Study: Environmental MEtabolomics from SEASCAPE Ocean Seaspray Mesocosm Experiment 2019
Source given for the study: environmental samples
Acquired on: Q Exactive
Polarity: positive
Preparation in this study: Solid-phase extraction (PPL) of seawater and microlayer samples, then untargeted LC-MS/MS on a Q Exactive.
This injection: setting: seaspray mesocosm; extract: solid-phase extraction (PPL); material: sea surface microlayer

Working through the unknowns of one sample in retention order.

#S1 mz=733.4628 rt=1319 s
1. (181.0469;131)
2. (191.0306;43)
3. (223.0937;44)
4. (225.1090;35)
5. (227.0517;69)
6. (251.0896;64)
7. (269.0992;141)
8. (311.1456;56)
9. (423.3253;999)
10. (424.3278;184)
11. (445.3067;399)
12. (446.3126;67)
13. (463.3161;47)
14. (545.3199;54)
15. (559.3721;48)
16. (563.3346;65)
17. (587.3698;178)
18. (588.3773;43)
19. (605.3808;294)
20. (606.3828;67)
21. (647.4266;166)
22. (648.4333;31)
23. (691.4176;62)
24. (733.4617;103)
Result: Ion C43H66NaO8+, likely [M+Na]+ of C43H66O8; structure open.
Assigned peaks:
  181.0469 C7H10NaO4+
  191.0306 C8H8NaO4+
  223.0937 C10H16NaO4+
  227.0517 C8H12NaO6+
  269.0992 C11H18NaO6+
  311.1456 C14H24NaO6+
  423.3253 C29H43O2+
  445.3067 C29H42NaO2+
  463.3161 C29H44NaO3+
  587.3698 C36H52NaO5+
  647.4266 C39H60NaO6+
  691.4176 C40H60NaO8+
  733.4617 C43H66NaO8+ (precursor)

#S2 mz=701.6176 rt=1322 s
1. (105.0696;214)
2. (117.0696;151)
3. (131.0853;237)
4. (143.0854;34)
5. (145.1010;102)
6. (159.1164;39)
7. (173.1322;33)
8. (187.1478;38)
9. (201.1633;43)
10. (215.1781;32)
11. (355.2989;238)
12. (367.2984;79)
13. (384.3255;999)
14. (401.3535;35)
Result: [M+H]+ of C44H80N2O4; a weak lead is CCCCCCC(O)CCCCCCCCCCC(=O)NCc1cccc(CNC(=O)CCCCCCCCCCC(O)CCCCCC)c1 or something close to it. Likely class: Fatty Acyls.
Assigned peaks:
  105.0696 C8H9+
  117.0696 C9H9+
  131.0853 C10H11+
  145.1010 C11H13+
  201.1633 C15H21+
  355.2989 C25H39O+
  367.2984 C26H39O+
  384.3255 C26H42NO+
Candidates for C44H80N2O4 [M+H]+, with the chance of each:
  CCCCCCC(O)CCCCCCCCCCC(=O)NCc1cccc(CNC(=O)CCCCCCCCCCC(O)CCCCCC)c1: 52%
  something else: 48%

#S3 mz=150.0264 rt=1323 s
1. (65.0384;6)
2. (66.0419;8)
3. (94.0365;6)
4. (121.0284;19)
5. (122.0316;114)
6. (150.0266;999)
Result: Losses from the precursor: CO to 122.0316.

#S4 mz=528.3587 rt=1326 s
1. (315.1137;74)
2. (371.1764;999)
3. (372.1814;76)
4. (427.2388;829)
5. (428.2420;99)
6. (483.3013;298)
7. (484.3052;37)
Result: Losses from the precursor: C2H7N to 483.3013. Ranked ion formulas (unconfirmed): C32H51NO3P+ (score 0.08, explains 79%).

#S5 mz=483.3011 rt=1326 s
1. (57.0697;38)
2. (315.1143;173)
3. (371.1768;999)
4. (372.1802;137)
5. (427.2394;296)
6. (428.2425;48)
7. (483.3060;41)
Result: Ion C30H44O3P+, likely [M+H]+ of C30H43O3P; structure open. Likely class: Benzene and substituted derivatives.
Assigned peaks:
  315.1143 C18H20O3P+
  371.1768 C22H28O3P+
  427.2394 C26H36O3P+
  483.3060 C30H44O3P+ (precursor)
Candidates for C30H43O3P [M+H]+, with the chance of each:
  CC(C)(C)c1cc2c(c(C(C)(C)C)c1)OP(C=O)Oc1c(cc(C(C)(C)C)cc1C(C)(C)C)C2: 21%
  something else: 79%

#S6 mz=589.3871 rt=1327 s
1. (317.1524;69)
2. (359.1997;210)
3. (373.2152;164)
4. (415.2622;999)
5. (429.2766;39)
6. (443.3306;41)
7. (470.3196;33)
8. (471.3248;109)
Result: Ranked ion formulas (unconfirmed): C38H53O5+ (score 0.58, explains 85%). Under C38H53O5+: fragment formulas: 471.3248 C33H43O2+, 443.3306 C32H43O+, 415.2622 C29H35O2+, 373.2152 C26H29O2+, 359.1997 C25H27O2+, 317.1524 C22H21O2+.

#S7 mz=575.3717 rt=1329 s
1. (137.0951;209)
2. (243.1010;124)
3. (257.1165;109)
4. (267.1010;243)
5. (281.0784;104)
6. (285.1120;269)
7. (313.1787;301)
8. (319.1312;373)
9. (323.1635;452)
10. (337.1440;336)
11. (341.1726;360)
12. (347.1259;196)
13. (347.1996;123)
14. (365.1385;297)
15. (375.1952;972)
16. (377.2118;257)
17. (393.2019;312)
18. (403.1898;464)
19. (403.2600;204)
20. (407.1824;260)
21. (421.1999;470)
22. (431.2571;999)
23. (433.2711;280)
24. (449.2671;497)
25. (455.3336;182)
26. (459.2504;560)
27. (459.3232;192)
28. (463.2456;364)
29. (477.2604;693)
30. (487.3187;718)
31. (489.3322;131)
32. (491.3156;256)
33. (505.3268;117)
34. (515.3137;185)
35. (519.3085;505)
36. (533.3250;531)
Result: Losses from the precursor: C3H6 to 533.3250, C4H8 to 519.3085. Ranked ion formulas (unconfirmed): C29H55N2O7S+ (score 0.20, explains 82%).

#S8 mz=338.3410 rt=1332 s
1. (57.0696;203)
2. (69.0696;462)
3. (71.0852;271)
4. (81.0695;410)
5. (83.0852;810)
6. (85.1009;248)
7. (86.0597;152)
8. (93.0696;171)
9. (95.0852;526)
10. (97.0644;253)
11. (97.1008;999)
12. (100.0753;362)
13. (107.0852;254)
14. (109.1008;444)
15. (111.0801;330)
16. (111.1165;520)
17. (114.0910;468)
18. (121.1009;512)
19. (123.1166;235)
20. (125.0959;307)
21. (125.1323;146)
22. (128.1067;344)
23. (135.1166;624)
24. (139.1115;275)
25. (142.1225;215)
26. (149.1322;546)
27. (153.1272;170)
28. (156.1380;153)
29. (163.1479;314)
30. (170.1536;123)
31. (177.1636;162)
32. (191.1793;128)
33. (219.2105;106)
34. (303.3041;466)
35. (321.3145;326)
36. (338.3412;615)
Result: Ion C22H44NO+, likely [M+H]+ of C22H43NO; structure open. Likely class: Fatty Acyls.
Assigned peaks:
  57.0696 C4H9+
  69.0696 C5H9+
  71.0852 C5H11+
  81.0695 C6H9+
  83.0852 C6H11+
  85.1009 C6H13+
  86.0597 C4H8NO+
  93.0696 C7H9+
  95.0852 C7H11+
  97.0644 C6H9O+
  97.1008 C7H13+
  100.0753 C5H10NO+
  107.0852 C8H11+
  109.1008 C8H13+
  111.0801 C7H11O+
  111.1165 C8H15+
  114.0910 C6H12NO+
  121.1009 C9H13+
  123.1166 C9H15+
  125.0959 C8H13O+
  125.1323 C9H17+
  128.1067 C7H14NO+
  135.1166 C10H15+
  139.1115 C9H15O+
  142.1225 C8H16NO+
  149.1322 C11H17+
  153.1272 C10H17O+
  156.1380 C9H18NO+
  163.1479 C12H19+
  170.1536 C10H20NO+
  177.1636 C13H21+
  303.3041 C22H39+
  321.3145 C22H41O+
  338.3412 C22H44NO+ (precursor)

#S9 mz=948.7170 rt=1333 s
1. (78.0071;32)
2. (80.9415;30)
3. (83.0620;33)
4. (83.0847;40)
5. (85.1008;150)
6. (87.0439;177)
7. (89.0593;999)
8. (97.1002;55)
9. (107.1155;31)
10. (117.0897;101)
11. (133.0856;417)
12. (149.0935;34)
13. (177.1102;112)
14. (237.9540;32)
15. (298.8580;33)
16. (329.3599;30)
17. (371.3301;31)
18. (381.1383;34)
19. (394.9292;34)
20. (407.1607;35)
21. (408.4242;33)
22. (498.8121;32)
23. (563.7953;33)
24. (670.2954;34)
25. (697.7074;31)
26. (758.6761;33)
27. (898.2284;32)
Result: Ion C48H102NO16+, likely [M+NH4]+ of C48H98O16; structure open.
Assigned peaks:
  85.1008 C6H13+
  87.0439 C4H7O2+
  89.0593 C4H9O2+
  97.1002 C7H13+
  133.0856 C6H13O3+
Candidates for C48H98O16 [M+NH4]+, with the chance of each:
  CCCCCCCCCCCCCCCCCCOCCOCCOCCOCCOCCOCCOCCOCCOCCOCCOCCOCCOCCOCCOCCO: 48%
  something else: 52%

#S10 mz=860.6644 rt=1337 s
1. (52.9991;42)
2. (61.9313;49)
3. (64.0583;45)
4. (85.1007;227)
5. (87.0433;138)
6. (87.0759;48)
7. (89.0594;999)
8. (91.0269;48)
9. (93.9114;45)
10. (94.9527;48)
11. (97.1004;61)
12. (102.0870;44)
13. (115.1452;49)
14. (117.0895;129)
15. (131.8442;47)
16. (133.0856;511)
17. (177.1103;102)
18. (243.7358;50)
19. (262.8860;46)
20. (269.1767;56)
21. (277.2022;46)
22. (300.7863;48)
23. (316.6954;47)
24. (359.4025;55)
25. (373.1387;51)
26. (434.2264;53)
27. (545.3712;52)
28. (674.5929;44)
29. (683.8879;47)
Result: [M+NH4]+ of C44H90O14; a weak lead is CCCCCCCCCCCCCCCCCCOCCOCCOCCOCCOCCOCCOCCOCCOCCOCCOCCOCCOCCO or something close to it. Likely class: Organooxygen compounds.
Assigned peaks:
  85.1007 C6H13+
  87.0433 C4H7O2+
  89.0594 C4H9O2+
  97.1004 C7H13+
  133.0856 C6H13O3+
Candidates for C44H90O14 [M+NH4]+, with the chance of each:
  CCCCCCCCCCCCCCCCCCOCCOCCOCCOCCOCCOCCOCCOCCOCCOCCOCCOCCOCCO: 57%
  something else: 43%

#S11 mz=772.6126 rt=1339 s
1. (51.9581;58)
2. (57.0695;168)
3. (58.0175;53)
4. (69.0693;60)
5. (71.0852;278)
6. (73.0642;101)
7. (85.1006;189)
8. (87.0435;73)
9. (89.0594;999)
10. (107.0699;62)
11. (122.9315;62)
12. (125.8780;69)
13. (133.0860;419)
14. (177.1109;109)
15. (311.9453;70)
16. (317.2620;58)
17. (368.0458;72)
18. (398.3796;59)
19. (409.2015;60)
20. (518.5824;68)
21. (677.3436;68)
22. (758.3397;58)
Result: [M+NH4]+ of C40H82O12; a weak lead is CCCCCCCCCCCCCCCCCCOCCOCCOCCOCCOCCOCCOCCOCCOCCOCCOCCO or something close to it. Likely class: Organooxygen compounds.
Assigned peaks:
  57.0695 C4H9+
  69.0693 C5H9+
  71.0852 C5H11+
  73.0642 C4H9O+
  85.1006 C6H13+
  87.0435 C4H7O2+
  89.0594 C4H9O2+
  107.0699 C4H11O3+
  133.0860 C6H13O3+
  177.1109 C8H17O4+
Candidates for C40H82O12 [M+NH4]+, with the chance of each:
  CCCCCCCCCCCCCCCCCCOCCOCCOCCOCCOCCOCCOCCOCCOCCOCCOCCO: 56%
  something else: 44%

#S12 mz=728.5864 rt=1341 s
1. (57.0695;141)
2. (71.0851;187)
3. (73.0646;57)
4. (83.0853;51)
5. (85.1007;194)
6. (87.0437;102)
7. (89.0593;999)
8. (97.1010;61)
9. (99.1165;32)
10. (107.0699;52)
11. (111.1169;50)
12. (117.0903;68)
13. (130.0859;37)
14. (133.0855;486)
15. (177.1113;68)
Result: [M+NH4]+ of C38H78O11; a weak lead is CCCCCCCCCCCCCCCCCCOCCOCCOCCOCCOCCOCCOCCOCCOCCOCCO or something close to it. Likely class: Organooxygen compounds.
Assigned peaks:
  57.0695 C4H9+
  71.0851 C5H11+
  73.0646 C4H9O+
  83.0853 C6H11+
  85.1007 C6H13+
  87.0437 C4H7O2+
  97.1010 C7H13+
  107.0699 C4H11O3+
  111.1169 C8H15+
  117.0903 C6H13O2+
Candidates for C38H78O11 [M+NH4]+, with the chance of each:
  CCCCCCCCCCCCCCCCCCOCCOCCOCCOCCOCCOCCOCCOCCOCCOCCO: 68%
  something else: 32%

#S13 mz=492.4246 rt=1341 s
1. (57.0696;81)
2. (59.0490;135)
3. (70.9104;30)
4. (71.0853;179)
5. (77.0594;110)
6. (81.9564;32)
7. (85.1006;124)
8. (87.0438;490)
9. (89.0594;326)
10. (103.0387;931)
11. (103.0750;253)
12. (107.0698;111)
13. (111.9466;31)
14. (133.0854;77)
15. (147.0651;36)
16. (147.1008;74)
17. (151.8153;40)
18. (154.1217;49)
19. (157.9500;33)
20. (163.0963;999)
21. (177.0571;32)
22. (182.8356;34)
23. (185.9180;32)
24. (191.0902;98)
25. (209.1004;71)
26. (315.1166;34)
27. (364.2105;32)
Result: Ion formula probably C27H58NO6+.
Assigned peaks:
  57.0696 C4H9+
  59.0490 C3H7O+
  71.0853 C5H11+
  77.0594 C3H9O2+
  85.1006 C6H13+
  87.0438 C4H7O2+
  103.0387 C4H7O3+
  103.0750 C5H11O2+
  107.0698 C4H11O3+
  147.1008 C7H15O3+
  154.1217 C9H16NO+
  163.0963 C7H15O4+
  191.0902 C8H15O5+

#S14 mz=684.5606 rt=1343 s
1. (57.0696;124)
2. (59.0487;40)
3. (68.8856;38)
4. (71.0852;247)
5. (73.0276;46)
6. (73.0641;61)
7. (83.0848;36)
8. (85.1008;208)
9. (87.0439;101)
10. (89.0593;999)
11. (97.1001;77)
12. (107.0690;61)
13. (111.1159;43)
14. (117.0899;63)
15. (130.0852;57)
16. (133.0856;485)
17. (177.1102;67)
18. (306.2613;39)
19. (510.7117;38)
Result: [M+NH4]+ of C36H74O10; a weak lead is CCCCCCCCCCCCCCCCCCOCCOCCOCCOCCOCCOCCOCCOCCOCCO or something close to it. Likely class: Organooxygen compounds.
Assigned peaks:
  57.0696 C4H9+
  71.0852 C5H11+
  73.0276 C3H5O2+
  73.0641 C4H9O+
  85.1008 C6H13+
  87.0439 C4H7O2+
  97.1001 C7H13+
  111.1159 C8H15+
  117.0899 C6H13O2+
Candidates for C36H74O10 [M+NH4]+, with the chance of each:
  CCCCCCCCCCCCCCCCCCOCCOCCOCCOCCOCCOCCOCCOCCOCCO: 53%
  something else: 47%

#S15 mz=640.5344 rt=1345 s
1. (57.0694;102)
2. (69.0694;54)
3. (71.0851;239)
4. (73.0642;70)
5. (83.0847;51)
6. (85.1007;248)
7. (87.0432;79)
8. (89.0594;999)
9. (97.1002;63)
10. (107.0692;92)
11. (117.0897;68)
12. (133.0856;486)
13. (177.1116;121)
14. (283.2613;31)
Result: [M+NH4]+ of C34H70O9; a weak lead is CCCCCCCCCCCCCCCCCCOCCOCCOCCOCCOCCOCCOCCOCCO or something close to it. Likely class: Organooxygen compounds.
Assigned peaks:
  57.0694 C4H9+
  69.0694 C5H9+
  71.0851 C5H11+
  73.0642 C4H9O+
  83.0847 C6H11+
  85.1007 C6H13+
  87.0432 C4H7O2+
  97.1002 C7H13+
  107.0692 C4H11O3+
Candidates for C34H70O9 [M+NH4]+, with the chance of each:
  CCCCCCCCCCCCCCCCCCOCCOCCOCCOCCOCCOCCOCCOCCO: 61%
  something else: 39%

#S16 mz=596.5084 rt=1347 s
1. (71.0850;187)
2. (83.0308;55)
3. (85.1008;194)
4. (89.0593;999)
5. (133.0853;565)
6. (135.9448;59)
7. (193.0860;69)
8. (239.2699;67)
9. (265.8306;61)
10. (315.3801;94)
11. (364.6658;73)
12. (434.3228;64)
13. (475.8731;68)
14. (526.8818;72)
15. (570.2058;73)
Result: [M+NH4]+ of C32H66O8; a weak lead is CCCCCCCCCCCCCCCCCCOCCOCCOCCOCCOCCOCCOCCO or something close to it.
Assigned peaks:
  71.0850 C5H11+
  85.1008 C6H13+
  193.0860 C11H13O3+
Candidates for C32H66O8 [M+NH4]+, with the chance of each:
  CCCCCCCCCCCCCCCCCCOCCOCCOCCOCCOCCOCCOCCO: 64%
  something else: 36%
